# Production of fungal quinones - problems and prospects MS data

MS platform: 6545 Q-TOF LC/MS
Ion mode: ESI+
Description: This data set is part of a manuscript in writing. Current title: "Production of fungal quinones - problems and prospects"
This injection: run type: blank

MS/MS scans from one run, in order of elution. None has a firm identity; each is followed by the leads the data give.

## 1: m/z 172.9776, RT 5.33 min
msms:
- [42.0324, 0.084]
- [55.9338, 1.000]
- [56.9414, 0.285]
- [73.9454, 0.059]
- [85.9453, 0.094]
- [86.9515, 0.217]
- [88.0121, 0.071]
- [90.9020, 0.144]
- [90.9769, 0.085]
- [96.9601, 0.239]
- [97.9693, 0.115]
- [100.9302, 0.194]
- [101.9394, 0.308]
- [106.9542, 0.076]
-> Likely inorganic or metal-containing ion. Confidence 0.80.

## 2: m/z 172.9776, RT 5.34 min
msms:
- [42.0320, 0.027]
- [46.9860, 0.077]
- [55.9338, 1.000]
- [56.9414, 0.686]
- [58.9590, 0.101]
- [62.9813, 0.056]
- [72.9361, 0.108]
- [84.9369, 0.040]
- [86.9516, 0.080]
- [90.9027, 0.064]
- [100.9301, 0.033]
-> Likely inorganic or metal-containing ion. Confidence 0.80.

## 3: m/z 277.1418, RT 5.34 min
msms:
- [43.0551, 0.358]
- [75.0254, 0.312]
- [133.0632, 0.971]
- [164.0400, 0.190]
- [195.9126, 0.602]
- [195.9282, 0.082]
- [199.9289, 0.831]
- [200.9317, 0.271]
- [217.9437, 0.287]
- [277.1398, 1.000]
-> Composition C14H22NaO4+; not identified further. This ion alone may not settle the call.

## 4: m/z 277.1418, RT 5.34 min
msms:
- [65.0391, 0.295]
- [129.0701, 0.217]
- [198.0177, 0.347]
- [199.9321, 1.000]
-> Composition C14H22NaO4+; not identified further. This ion alone may not settle the call. Much of the strong signal is not assigned to this ion.

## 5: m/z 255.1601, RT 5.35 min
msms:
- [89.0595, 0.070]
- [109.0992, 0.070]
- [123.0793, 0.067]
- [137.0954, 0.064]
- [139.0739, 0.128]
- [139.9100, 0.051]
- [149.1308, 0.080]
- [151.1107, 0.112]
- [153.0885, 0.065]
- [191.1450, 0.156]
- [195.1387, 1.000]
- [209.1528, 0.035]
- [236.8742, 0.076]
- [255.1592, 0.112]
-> Composition C14H23O4+; not identified further. This scan alone may not settle the call.

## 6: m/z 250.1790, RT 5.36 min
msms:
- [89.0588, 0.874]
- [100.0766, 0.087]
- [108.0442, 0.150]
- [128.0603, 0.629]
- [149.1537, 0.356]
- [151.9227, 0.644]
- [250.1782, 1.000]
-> Composition C13H25NNaO2+; not identified further. This ion alone may not settle the call.

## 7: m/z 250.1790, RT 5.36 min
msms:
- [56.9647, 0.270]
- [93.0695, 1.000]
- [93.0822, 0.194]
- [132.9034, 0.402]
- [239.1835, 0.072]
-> [M+Na]+ of C13H25NO2; a weak lead is 13-aminotridec-8-enoic acid, NCCCCC=CCCCCCCC(=O)O or something close to it. This ion alone may not settle the call. Confidence 0.62.
Annotated peaks: 93.0695 C7H9+ (loss of C6H16NNaO2)

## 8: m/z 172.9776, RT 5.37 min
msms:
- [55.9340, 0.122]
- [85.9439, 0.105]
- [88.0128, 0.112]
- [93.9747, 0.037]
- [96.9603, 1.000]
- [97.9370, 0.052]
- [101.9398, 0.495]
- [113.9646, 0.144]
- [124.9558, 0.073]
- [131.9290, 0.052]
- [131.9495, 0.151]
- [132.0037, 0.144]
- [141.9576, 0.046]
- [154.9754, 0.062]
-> Likely inorganic or metal-containing ion. Confidence 0.80.
